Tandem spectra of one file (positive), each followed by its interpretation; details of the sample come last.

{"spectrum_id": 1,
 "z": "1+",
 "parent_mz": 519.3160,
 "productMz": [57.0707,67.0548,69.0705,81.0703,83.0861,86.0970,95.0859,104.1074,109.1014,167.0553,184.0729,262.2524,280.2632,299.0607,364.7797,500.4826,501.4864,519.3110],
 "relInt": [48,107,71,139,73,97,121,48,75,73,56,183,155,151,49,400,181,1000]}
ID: Low-mass fragments fit 109.1014 C8H13+, 104.1074 C5H14NO+, 95.0859 C7H11+, 86.0970 C5H12N+, 83.0861 C6H11+, 81.0703 C6H9+, 69.0705 C5H9+, 67.0548 C5H7+. RT = 65.0 min

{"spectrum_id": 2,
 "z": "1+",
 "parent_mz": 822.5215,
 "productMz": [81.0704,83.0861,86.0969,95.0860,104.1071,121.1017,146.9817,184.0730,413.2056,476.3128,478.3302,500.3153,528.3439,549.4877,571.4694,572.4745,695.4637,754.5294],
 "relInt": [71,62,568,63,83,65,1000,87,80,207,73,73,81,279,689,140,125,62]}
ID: Low-mass fragments fit 121.1017 C9H13+, 104.1071 C5H14NO+, 95.0860 C7H11+, 86.0969 C5H12N+, 83.0861 C6H11+, 81.0704 C6H9+. RT = 65.0 min

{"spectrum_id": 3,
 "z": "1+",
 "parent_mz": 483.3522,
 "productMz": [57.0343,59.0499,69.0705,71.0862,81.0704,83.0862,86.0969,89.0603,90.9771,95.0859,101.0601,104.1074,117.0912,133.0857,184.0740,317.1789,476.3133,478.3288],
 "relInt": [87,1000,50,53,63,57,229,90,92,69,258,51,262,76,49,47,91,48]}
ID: Low-mass fragments fit 117.0912 C6H13O2+, 104.1074 C5H14NO+, 101.0601 C5H9O2+, 95.0859 C7H11+, 89.0603 C4H9O2+, 86.0969 C5H12N+, 83.0862 C6H11+, 81.0704 C6H9+, 71.0862 C5H11+, 69.0705 C5H9+. RT = 65.0 min

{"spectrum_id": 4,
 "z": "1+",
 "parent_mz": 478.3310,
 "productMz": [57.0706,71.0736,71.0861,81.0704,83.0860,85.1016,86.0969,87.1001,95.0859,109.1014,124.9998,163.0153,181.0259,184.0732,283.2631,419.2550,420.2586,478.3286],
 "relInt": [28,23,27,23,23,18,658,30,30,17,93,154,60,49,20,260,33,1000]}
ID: A weak lead: LPC 16:0, C24H50NO7P, [M+H-H2O]+. RT = 65.0 min.
Assigned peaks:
- 57.0706 C4H9+
- 71.0861 C5H11+
- 86.0969 C5H12N+
- 95.0859 C7H11+
- 124.9998 C2H6O4P+
- 163.0153 C5H8O4P+
- 181.0259 C5H10O5P+
- 184.0732 C5H15NO4P+
- 478.3286 precursor

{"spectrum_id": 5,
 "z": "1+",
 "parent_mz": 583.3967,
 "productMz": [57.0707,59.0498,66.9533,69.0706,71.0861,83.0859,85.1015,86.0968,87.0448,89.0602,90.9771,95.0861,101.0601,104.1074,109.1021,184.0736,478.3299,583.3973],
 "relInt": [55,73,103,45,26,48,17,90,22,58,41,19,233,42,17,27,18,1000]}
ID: Low-mass fragments fit 104.1074 C5H14NO+, 101.0601 C5H9O2+, 95.0861 C7H11+, 89.0602 C4H9O2+, 87.0448 C4H7O2+, 86.0968 C5H12N+, 85.1015 C6H13+, 83.0859 C6H11+, 71.0861 C5H11+, 69.0706 C5H9+, 59.0498 C3H7O+. RT = 65.1 min

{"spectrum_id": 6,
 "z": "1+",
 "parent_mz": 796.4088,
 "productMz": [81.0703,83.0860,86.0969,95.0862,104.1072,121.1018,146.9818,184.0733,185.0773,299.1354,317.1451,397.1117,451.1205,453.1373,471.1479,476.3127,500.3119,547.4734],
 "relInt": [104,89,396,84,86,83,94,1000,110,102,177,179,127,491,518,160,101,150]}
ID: Low-mass fragments fit 121.1018 C9H13+, 104.1072 C5H14NO+, 95.0862 C7H11+, 86.0969 C5H12N+, 83.0860 C6H11+, 81.0703 C6H9+. RT = 65.1 min

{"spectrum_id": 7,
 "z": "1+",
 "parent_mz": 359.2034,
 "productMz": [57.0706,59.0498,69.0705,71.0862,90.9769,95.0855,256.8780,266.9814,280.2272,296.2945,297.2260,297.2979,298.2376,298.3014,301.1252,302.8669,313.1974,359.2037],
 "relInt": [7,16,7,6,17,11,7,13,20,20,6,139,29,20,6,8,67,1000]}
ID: Low-mass fragments fit 95.0855 C7H11+, 69.0705 C5H9+, 59.0498 C3H7O+. RT = 65.2 min

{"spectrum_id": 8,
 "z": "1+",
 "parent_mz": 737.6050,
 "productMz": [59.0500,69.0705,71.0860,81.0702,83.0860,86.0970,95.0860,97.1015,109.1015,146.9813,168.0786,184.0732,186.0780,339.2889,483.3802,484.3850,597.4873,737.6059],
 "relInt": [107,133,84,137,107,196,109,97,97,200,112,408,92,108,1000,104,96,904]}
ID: Low-mass fragments fit 109.1015 C8H13+, 97.1015 C7H13+, 95.0860 C7H11+, 86.0970 C5H12N+, 83.0860 C6H11+, 81.0702 C6H9+, 71.0860 C5H11+, 69.0705 C5H9+. RT = 65.2 min

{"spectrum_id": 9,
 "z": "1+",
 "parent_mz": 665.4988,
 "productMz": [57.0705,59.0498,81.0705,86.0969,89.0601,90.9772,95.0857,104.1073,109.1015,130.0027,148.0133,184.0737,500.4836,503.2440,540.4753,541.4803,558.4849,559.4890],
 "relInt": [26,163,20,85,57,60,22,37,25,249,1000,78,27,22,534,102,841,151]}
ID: Ion C36H71N2NaO5P+, likely [M+Na]+ of C36H71N2O5P; structure open. Another ion of the same compound would help confirm this. RT = 65.3 min.
Assigned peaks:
- 59.0498 C3H7O+
- 86.0969 C5H12N+
- 148.0133 C2H8NNaO3P+
- 540.4753 C34H63NNaO2+

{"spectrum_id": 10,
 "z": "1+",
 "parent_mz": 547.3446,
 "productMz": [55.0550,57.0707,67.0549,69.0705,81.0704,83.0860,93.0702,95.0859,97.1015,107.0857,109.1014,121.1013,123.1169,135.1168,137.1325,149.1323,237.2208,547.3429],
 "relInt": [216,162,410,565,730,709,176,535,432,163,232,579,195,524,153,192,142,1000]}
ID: Low-mass fragments fit 137.1325 C10H17+, 135.1168 C10H15+, 123.1169 C9H15+, 121.1013 C9H13+, 109.1014 C8H13+, 107.0857 C8H11+, 97.1015 C7H13+, 95.0859 C7H11+, 93.0702 C7H9+, 83.0860 C6H11+, 81.0704 C6H9+, 69.0705 C5H9+, 67.0549 C5H7+. RT = 65.3 min

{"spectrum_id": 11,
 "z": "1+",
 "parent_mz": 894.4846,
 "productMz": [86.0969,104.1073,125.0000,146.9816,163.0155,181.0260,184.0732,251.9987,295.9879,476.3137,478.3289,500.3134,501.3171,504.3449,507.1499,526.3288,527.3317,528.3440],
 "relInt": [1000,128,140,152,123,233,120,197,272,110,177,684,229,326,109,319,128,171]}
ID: Low-mass fragments fit 104.1073 C5H14NO+, 86.0969 C5H12N+. RT = 65.3 min

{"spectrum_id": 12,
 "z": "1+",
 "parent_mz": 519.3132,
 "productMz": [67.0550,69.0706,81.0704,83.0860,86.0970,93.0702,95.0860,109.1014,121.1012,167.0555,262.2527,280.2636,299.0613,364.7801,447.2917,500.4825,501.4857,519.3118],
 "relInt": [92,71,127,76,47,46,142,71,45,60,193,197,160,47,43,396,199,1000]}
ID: Low-mass fragments fit 121.1012 C9H13+, 109.1014 C8H13+, 95.0860 C7H11+, 93.0702 C7H9+, 86.0970 C5H12N+, 83.0860 C6H11+, 81.0704 C6H9+, 69.0706 C5H9+. RT = 65.3 min

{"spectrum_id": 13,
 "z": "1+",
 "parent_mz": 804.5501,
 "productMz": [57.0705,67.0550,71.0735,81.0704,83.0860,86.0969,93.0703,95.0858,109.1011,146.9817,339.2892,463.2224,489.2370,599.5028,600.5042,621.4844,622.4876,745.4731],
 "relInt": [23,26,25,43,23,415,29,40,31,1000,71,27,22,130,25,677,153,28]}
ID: A weak lead: PC 36:4, C44H80NO8P, [M+Na]+. RT = 65.3 min.
Assigned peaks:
- 81.0704 C6H9+
- 86.0969 C5H12N+
- 95.0858 C7H11+
- 146.9817 C2H5NaO4P+
- 599.5028 C37H68NaO4+

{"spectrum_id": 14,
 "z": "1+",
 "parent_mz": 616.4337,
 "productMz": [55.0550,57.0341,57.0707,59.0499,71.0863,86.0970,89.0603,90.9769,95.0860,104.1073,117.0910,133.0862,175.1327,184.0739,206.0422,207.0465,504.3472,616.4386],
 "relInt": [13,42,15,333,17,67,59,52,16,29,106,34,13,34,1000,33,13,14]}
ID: Low-mass fragments fit 117.0910 C6H13O2+, 89.0603 C4H9O2+, 86.0970 C5H12N+. RT = 65.4 min

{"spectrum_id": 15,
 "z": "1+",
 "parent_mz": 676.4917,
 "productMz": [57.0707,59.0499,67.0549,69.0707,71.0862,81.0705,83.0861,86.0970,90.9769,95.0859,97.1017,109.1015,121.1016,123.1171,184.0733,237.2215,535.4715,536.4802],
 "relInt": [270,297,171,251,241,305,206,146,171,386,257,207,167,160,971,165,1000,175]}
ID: Ion formula C36H71NO8P+; adduct and structure open. Class: Glycerophospholipids. RT = 65.4 min.
Assigned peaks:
- 57.0707 C4H9+
- 59.0499 C3H7O+
- 67.0549 C5H7+
- 69.0707 C5H9+
- 71.0862 C5H11+
- 81.0705 C6H9+
- 83.0861 C6H11+
- 86.0970 C5H12N+
- 95.0859 C7H11+
- 97.1017 C7H13+
- 109.1015 C8H13+
- 121.1016 C9H13+
- 123.1171 C9H15+
- 184.0733 C5H15NO4P+
- 237.2215 C16H29O+
- 536.4802 C30H67NO4P+

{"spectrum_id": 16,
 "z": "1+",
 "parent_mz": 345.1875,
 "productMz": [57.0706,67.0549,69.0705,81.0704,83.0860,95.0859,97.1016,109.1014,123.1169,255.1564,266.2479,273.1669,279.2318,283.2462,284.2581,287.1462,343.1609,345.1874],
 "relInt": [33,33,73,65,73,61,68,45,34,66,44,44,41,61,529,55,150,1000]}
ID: Low-mass fragments fit 123.1169 C9H15+, 109.1014 C8H13+, 97.1016 C7H13+, 95.0859 C7H11+, 83.0860 C6H11+, 81.0704 C6H9+, 69.0705 C5H9+, 67.0549 C5H7+. RT = 65.6 min

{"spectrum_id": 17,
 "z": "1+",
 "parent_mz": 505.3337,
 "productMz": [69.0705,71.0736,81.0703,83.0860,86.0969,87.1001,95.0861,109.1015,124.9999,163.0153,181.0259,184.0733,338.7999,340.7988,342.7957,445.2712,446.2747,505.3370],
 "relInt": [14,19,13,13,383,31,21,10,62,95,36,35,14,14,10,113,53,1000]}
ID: Low-mass fragments fit 95.0861 C7H11+, 86.0969 C5H12N+. RT = 65.6 min

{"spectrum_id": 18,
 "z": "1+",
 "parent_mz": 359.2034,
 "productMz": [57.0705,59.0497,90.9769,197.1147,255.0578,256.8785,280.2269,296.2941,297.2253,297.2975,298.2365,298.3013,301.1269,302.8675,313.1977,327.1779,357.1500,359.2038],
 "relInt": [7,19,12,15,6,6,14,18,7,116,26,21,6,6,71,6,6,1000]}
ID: Low-mass fragments fit 59.0497 C3H7O+, 57.0705 C4H9+. RT = 65.6 min

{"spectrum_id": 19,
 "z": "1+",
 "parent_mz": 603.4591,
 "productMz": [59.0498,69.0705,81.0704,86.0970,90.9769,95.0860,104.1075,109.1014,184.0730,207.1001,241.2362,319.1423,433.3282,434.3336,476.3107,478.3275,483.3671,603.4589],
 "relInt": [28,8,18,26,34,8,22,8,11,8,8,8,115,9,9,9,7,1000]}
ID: Low-mass fragments fit 109.1014 C8H13+, 104.1075 C5H14NO+, 95.0860 C7H11+, 86.0970 C5H12N+, 81.0704 C6H9+, 69.0705 C5H9+. RT = 65.6 min

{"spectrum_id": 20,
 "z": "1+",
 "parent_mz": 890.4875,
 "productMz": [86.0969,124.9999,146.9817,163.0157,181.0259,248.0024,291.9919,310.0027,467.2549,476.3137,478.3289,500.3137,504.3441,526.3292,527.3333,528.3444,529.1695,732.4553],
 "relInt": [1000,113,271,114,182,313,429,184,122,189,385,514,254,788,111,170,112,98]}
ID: Low-mass fragments fit 86.0969 C5H12N+. RT = 65.6 min

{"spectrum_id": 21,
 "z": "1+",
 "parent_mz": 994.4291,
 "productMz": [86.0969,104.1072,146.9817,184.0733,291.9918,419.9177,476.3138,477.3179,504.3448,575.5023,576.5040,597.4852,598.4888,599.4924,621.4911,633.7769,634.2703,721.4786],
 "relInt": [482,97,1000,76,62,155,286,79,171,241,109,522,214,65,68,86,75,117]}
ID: Low-mass fragments fit 104.1072 C5H14NO+, 86.0969 C5H12N+. RT = 65.6 min

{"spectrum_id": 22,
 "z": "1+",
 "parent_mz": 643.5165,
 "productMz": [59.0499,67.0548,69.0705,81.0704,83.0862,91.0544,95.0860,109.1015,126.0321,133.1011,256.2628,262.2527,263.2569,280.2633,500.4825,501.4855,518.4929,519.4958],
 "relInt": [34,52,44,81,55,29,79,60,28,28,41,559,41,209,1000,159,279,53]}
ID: [M+H]+ of C36H71N2O5P; a weak lead is CCCCCCCCCC=CCCC=CC(O)C(COP(=O)(O)CCN)NC(=O)CCCCCCCCCCCCCCC or something close to it. RT = 65.7 min.
Assigned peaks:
- 67.0548 C5H7+
- 69.0705 C5H9+
- 81.0704 C6H9+
- 83.0862 C6H11+
- 95.0860 C7H11+
- 109.1015 C8H13+
- 262.2527 C18H32N+
- 280.2633 C18H34NO+
- 500.4825 C34H62NO+
Candidates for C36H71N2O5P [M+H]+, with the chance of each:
- CCCCCCCCCC=CCCC=CC(O)C(COP(=O)(O)CCN)NC(=O)CCCCCCCCCCCCCCC 28%
- not listed 72%

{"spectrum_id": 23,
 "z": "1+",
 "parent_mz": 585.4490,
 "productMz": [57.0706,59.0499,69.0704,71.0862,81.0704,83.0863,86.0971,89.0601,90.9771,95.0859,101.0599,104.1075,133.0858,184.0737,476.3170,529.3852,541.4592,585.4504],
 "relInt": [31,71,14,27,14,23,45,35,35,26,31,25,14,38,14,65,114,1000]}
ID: Low-mass fragments fit 133.0858 C6H13O3+, 104.1075 C5H14NO+, 101.0599 C5H9O2+, 95.0859 C7H11+, 89.0601 C4H9O2+, 86.0971 C5H12N+, 81.0704 C6H9+, 71.0862 C5H11+, 69.0704 C5H9+. RT = 65.7 min

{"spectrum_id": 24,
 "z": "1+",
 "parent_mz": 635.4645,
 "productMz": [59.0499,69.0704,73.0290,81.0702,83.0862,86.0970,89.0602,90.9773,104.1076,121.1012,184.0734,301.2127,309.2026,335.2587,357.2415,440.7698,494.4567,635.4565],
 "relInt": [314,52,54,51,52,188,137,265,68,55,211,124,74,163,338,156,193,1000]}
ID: Low-mass fragments fit 121.1012 C9H13+, 104.1076 C5H14NO+, 89.0602 C4H9O2+, 86.0970 C5H12N+, 83.0862 C6H11+, 81.0702 C6H9+, 73.0290 C3H5O2+, 69.0704 C5H9+. RT = 65.8 min

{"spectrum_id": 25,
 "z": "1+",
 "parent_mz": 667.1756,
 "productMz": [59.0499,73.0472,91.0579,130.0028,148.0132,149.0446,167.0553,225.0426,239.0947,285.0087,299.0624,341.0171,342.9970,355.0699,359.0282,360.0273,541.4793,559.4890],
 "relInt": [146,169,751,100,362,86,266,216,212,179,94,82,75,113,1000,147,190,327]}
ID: Likely siloxane background ion. RT = 65.9 min

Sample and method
Organism: Bathymodiolus brooksi
MS platform: Q Exactive
Preparation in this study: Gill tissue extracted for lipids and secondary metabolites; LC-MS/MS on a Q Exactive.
Material: gill tissue
Data set: Bathymodiolus comp
